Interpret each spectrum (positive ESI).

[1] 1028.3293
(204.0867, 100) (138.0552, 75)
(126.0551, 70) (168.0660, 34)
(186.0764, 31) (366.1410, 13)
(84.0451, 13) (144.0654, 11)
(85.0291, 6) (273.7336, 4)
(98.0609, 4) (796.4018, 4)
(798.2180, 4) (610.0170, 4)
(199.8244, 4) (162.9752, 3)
Ion formula probably C38H62NO31+. Likely class: Organooxygen compounds. Estimated probability 0.60. tR 0.2 min.
Peak assignments: m/z 84.0451 C4H6NO+; m/z 85.0291 C4H5O2+; m/z 126.0551 C6H8NO2+; m/z 138.0552 C7H8NO2+; m/z 144.0654 C6H10NO3+; m/z 168.0660 C8H10NO3+; m/z 186.0764 C8H12NO4+; m/z 204.0867 C8H14NO5+; m/z 366.1410 C14H24NO10+

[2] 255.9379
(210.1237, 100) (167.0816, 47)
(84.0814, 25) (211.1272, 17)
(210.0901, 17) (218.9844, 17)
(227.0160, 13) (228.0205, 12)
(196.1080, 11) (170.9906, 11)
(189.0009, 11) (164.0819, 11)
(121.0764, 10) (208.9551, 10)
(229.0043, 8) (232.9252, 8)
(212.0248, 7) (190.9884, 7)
Not annotated. tR 0.2 min.

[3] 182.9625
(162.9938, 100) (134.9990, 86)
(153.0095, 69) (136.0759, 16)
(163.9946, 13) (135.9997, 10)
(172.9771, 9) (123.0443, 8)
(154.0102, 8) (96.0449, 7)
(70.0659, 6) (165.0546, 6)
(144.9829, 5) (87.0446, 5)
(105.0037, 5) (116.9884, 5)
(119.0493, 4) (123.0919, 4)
Unknown. tR 0.3 min.

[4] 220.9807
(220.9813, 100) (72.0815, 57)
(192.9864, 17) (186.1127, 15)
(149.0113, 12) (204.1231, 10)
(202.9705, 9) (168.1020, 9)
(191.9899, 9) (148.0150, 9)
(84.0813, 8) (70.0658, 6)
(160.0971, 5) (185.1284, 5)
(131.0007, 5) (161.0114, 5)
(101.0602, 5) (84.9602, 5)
Losses from the precursor: H2O to 202.9705, CO to 192.9864. tR 0.3 min.

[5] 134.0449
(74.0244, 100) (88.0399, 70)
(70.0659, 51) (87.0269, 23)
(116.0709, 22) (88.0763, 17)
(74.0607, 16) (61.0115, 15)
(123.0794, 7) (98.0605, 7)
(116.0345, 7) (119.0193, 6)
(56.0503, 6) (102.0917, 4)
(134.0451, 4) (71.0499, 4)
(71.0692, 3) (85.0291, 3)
Likely Aspartic acid, NC(CC(=O)O)C(=O)O (C4H7NO4, [M+H]+). Estimated probability 0.84. tR 0.3 min.
Possible structures for C4H7NO4 [M+H]+ (probability): Aspartic acid, NC(CC(=O)O)C(=O)O (0.84); something else (0.16)
Peak assignments: m/z 56.0503 C3H6N+ (loss of CH2O4); m/z 74.0244 C2H4NO2+ (loss of C2H4O2); m/z 88.0399 C3H6NO2+ (loss of CH2O2); m/z 116.0345 C4H6NO3+ (loss of H2O); m/z 134.0451 precursor

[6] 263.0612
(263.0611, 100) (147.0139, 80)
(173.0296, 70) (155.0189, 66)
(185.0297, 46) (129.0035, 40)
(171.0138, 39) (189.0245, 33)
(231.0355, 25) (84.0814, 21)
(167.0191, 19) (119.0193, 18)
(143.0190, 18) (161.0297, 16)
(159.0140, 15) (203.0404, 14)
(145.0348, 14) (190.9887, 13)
Losses from the precursor: CH4O to 231.0355, C2H4O2 to 203.0404. tR 0.3 min.

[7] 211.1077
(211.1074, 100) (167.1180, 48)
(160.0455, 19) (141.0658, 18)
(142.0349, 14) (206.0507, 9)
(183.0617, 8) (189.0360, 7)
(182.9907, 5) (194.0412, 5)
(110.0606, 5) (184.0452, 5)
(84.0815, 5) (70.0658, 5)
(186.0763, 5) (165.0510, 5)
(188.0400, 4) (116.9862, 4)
Ion formula probably C10H15N2O3+. Estimated probability 0.67. tR 0.3 min.
Peak assignments: m/z 70.0658 C4H8N+; m/z 84.0815 C5H10N+; m/z 110.0606 C6H8NO+; m/z 141.0658 C6H9N2O2+ (loss of C4H6O); m/z 167.1180 C9H15N2O+ (loss of CO2); m/z 211.1074 precursor

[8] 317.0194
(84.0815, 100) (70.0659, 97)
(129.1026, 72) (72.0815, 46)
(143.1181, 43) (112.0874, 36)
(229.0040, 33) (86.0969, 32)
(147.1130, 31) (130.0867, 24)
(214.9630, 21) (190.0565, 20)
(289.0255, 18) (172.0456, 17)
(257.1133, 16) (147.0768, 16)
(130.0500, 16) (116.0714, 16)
Losses from the precursor: CO to 289.0255. Small ions: 130.0500 C5H8NO3+, 112.0874 C5H10N3+, 86.0969 C5H12N+, 84.0815 C5H10N+. tR 0.3 min.

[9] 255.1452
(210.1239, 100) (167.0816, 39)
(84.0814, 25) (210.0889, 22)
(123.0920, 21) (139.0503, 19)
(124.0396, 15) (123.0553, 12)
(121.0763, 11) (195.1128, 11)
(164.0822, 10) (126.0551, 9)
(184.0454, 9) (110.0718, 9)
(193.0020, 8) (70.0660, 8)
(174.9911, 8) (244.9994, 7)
Losses from the precursor: CH3NO to 210.1239, C2H7N to 210.0889. Small ions: 167.0816 C8H11N2O2+, 139.0503 C6H7N2O2+, 126.0551 C6H8NO2+, 124.0396 C6H6NO2+, 123.0920 C7H11N2+, 123.0553 C6H7N2O+, 121.0763 C7H9N2+, 110.0718 C5H8N3+, 84.0814 C5H10N+. Formula candidates: C11H19N4O3+ (score 0.42, explains 76%). tR 0.4 min.

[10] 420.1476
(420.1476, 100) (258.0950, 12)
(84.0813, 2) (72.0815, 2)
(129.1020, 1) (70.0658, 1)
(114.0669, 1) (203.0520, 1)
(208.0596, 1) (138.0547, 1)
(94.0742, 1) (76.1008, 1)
Ion formula probably C15H27NNaO11+. Estimated probability 0.60. tR 0.4 min.
Peak assignments: m/z 70.0658 C4H8N+; m/z 72.0815 C4H10N+; m/z 84.0813 C5H10N+; m/z 138.0547 C7H8NO2+; m/z 258.0950 C9H17NNaO6+; m/z 420.1476 precursor

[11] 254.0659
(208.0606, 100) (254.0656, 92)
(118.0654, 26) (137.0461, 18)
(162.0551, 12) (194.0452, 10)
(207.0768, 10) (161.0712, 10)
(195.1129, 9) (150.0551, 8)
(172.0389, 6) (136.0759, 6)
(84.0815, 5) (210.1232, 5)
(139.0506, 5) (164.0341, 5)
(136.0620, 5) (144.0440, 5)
Ion C11H12NO6+, likely [M+H]+ of C11H11NO6; structure open. Estimated probability 0.83. tR 0.4 min.
Peak assignments: m/z 118.0654 C8H8N+; m/z 136.0759 C8H10NO+; m/z 144.0440 C9H6NO+; m/z 150.0551 C8H8NO2+; m/z 162.0551 C9H8NO2+ (loss of C2H4O4); m/z 164.0341 C8H6NO3+ (loss of C3H6O3); m/z 172.0389 C10H6NO2+ (loss of CH6O4); m/z 194.0452 C9H8NO4+ (loss of C2H4O2); m/z 208.0606 C10H10NO4+ (loss of CH2O2); m/z 254.0656 precursor

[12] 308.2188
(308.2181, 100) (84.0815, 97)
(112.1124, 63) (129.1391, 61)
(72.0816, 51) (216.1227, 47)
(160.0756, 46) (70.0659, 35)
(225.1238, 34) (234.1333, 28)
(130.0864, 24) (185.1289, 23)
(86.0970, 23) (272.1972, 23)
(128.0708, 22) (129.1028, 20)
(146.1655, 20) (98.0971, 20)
Ion formula probably C13H30N3O5+. Estimated probability 0.53. tR 0.4 min.
Peak assignments: m/z 70.0659 C4H8N+; m/z 72.0816 C4H10N+; m/z 84.0815 C5H10N+; m/z 86.0970 C5H12N+; m/z 98.0971 C6H12N+; m/z 112.1124 C7H14N+; m/z 128.0708 C6H10NO2+; m/z 129.1028 C6H13N2O+; m/z 129.1391 C7H17N2+; m/z 130.0864 C6H12NO2+; m/z 146.1655 C7H20N3+; m/z 160.0756 C10H10NO+; m/z 216.1227 C10H18NO4+ (loss of C3H12N2O); m/z 234.1333 C10H20NO5+ (loss of C3H10N2); m/z 272.1972 C13H26N3O3+ (loss of 2 H2O); m/z 308.2181 precursor

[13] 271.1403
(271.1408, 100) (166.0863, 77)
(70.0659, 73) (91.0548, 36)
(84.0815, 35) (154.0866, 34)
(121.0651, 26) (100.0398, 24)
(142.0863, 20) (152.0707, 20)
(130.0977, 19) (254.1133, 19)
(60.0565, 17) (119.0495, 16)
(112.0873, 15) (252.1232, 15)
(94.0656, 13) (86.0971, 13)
Composition C11H19N4O4+; not identified further. Likely class: Carboxylic acids and derivatives. A better scan would help confirm this. Estimated probability 0.96. tR 0.5 min.
Peak assignments: m/z 70.0659 C4H8N+; m/z 84.0815 C5H10N+; m/z 86.0971 C5H12N+; m/z 91.0548 C7H7+; m/z 94.0656 C6H8N+; m/z 100.0398 C4H6NO2+; m/z 112.0873 C5H10N3+; m/z 119.0495 C8H7O+; m/z 121.0651 C8H9O+; m/z 130.0977 C5H12N3O+; m/z 142.0863 C7H12NO2+; m/z 152.0707 C8H10NO2+; m/z 154.0866 C8H12NO2+; m/z 166.0863 C9H12NO2+; m/z 252.1232 C11H16N4O3+•; m/z 254.1133 C11H16N3O4+ (loss of NH3); m/z 271.1408 precursor

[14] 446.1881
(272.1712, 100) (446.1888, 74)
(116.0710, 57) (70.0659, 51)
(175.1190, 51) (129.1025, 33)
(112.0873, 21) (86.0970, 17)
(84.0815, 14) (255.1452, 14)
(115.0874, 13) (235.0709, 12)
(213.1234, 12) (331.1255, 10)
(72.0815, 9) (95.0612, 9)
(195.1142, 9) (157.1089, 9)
Ion C17H28N5O9+, likely [M+H]+ of C17H27N5O9; structure open. Likely class: Carboxylic acids and derivatives. Estimated probability 0.93. tR 0.5 min.
Peak assignments: m/z 70.0659 C4H8N+; m/z 72.0815 C4H10N+; m/z 84.0815 C5H10N+; m/z 86.0970 C5H12N+; m/z 95.0612 C5H7N2+; m/z 112.0873 C5H10N3+; m/z 115.0874 C5H11N2O+; m/z 116.0710 C5H10NO2+; m/z 129.1025 C6H13N2O+; m/z 157.1089 C6H13N4O+; m/z 175.1190 C6H15N4O2+; m/z 195.1142 C10H15N2O2+; m/z 213.1234 C10H17N2O3+; m/z 331.1255 C12H19N4O7+; m/z 446.1888 precursor

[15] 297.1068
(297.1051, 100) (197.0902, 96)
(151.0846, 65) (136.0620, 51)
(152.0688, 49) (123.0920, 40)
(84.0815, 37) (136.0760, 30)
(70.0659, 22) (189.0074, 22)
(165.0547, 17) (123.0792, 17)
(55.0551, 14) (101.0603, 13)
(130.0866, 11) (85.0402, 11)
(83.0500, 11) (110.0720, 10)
Small ions: 136.0760 C8H10NO+, 136.0620 C5H6N5+, 130.0866 C6H12NO2+, 123.0920 C7H11N2+, 110.0720 C5H8N3+, 101.0603 C5H9O2+, 85.0402 C3H5N2O+, 84.0815 C5H10N+. tR 0.5 min.

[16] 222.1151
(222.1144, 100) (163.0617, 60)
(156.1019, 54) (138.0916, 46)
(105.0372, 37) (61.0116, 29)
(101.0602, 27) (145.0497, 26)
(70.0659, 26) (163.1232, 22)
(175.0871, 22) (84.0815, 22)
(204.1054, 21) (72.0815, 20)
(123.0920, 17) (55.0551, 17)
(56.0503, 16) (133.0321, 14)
Losses from the precursor: H2O to 204.1054. Small ions: 101.0602 C5H9O2+. tR 0.5 min.

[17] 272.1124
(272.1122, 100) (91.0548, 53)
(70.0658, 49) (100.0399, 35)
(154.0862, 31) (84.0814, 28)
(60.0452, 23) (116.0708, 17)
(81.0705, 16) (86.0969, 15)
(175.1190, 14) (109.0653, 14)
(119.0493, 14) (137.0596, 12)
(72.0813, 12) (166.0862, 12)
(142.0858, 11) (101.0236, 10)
Ion formula probably C12H18NO6+. This ion alone may not settle the call. Estimated probability 0.80. tR 0.5 min.
Peak assignments: m/z 60.0452 C2H6NO+; m/z 70.0658 C4H8N+; m/z 72.0813 C4H10N+; m/z 81.0705 C6H9+; m/z 84.0814 C5H10N+; m/z 86.0969 C5H12N+; m/z 91.0548 C7H7+; m/z 100.0399 C4H6NO2+; m/z 101.0236 C4H5O3+; m/z 109.0653 C7H9O+; m/z 116.0708 C5H10NO2+; m/z 119.0493 C8H7O+; m/z 137.0596 C8H9O2+; m/z 142.0858 C7H12NO2+; m/z 154.0862 C8H12NO2+; m/z 166.0862 C9H12NO2+; m/z 272.1122 precursor

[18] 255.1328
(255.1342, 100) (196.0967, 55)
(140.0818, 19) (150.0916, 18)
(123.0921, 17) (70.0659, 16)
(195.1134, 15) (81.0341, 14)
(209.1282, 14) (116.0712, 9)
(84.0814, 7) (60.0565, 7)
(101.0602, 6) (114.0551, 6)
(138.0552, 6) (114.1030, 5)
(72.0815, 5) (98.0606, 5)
Ion formula probably C12H19N2O4+. Estimated probability 0.74. tR 0.5 min.
Possible structures for C12H18N2O4 [M+H]+ (probability): CC(C)C(NC(=O)CNCc1ccco1)C(=O)O (0.11); something else (0.89)
Peak assignments: m/z 70.0659 C4H8N+; m/z 72.0815 C4H10N+; m/z 81.0341 C5H5O+; m/z 84.0814 C5H10N+; m/z 98.0606 C5H8NO+; m/z 101.0602 C5H9O2+; m/z 114.0551 C5H8NO2+; m/z 116.0712 C5H10NO2+; m/z 123.0921 C7H11N2+; m/z 138.0552 C7H8NO2+; m/z 150.0916 C9H12NO+; m/z 195.1134 C10H15N2O2+ (loss of C2H4O2); m/z 196.0967 C10H14NO3+ (loss of C2H5NO); m/z 209.1282 C11H17N2O2+ (loss of CH2O2); m/z 255.1342 precursor

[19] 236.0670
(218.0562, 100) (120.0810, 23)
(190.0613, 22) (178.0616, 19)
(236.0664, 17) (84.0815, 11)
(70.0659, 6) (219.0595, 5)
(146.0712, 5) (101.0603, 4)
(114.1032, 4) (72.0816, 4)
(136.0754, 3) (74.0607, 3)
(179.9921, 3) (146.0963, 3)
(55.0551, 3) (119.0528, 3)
Ion C10H10N3O4+, likely [M+H]+ of C10H9N3O4; structure open. Estimated probability 0.73. tR 0.6 min.
Peak assignments: m/z 120.0810 C8H10N+; m/z 146.0712 C8H8N3+ (loss of C2H2O4); m/z 178.0616 C8H8N3O2+ (loss of C2H2O2); m/z 190.0613 C9H8N3O2+ (loss of CH2O2); m/z 218.0562 C10H8N3O3+ (loss of H2O); m/z 236.0664 precursor

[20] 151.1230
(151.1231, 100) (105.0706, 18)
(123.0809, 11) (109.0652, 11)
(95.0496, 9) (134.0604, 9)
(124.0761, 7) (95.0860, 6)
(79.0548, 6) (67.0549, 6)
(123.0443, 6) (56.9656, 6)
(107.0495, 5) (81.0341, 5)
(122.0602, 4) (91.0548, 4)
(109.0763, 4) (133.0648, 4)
Composition C9H15N2+; not identified further. tR 0.6 min.

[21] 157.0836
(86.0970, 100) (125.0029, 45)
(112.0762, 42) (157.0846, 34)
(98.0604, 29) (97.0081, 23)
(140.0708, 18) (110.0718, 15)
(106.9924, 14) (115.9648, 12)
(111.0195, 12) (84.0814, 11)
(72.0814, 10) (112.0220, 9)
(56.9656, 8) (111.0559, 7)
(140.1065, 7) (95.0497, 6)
Small ions: 112.0762 C6H10NO+, 111.0559 C5H7N2O+, 110.0718 C5H8N3+, 98.0604 C5H8NO+, 84.0814 C5H10N+. tR 0.6 min.

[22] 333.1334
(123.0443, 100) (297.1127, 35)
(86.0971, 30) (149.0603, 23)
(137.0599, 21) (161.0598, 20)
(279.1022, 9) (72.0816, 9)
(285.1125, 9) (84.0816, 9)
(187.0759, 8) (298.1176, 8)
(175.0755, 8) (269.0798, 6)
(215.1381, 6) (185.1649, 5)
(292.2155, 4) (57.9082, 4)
Losses from the precursor: 2 H2O to 297.1127. Small ions: 123.0443 C7H7O2+, 86.0971 C5H12N+. tR 0.7 min.

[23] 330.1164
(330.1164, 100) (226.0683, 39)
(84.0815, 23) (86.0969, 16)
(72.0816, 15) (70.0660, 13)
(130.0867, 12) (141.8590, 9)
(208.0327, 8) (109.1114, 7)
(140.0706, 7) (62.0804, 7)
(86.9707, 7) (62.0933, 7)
Small ions: 140.0706 C7H10NO2+, 130.0867 C6H12NO2+, 86.0969 C5H12N+. tR 0.7 min.

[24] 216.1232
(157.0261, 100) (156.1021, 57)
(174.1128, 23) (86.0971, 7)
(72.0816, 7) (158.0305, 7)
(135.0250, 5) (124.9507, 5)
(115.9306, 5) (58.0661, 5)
Ion formula probably C10H18NO4+. Much of the strong signal is not assigned to this ion. tR 1.0 min.

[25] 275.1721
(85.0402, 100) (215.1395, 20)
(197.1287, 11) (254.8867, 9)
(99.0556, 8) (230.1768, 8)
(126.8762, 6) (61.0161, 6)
Small ions: 99.0556 C4H7N2O+, 85.0402 C3H5N2O+. tR 1.4 min.

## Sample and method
Source: Rattus norvegicus
Acquired on: Q Exactive
Study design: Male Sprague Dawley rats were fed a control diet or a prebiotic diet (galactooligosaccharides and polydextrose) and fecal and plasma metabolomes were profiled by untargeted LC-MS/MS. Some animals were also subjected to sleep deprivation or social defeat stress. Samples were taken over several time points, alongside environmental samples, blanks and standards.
Sample: material: feces; latitude and longitude as deposited: 42.06 N, 87.67 W; method: C18 reverse phase, positive mode, Q Exactive; strain: Sprague Dawley; time: time point 2; treatment: control diet; extract: methanol-water methanol-water (1:1)
Title: ONR Primary - Stool and Plasma
